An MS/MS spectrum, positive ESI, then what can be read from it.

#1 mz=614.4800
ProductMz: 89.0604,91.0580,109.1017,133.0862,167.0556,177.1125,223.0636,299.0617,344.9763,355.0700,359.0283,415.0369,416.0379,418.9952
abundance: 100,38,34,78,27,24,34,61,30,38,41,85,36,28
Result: Small ions: 109.1017 C8H13+, 89.0604 C4H9O2+. No confident formula. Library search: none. Observed at 21.3 min.

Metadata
Organism or sample type: Nostoc punctiforme
Acquired on: Q Exactive
Preparation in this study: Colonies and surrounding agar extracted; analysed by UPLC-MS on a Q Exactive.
Sample metadata: genotype: wild type; strain: ATCC 29133 (PCC 73102); extract: colony and surrounding agar
Dataset: Nostoc punctiforme ATCC 29133
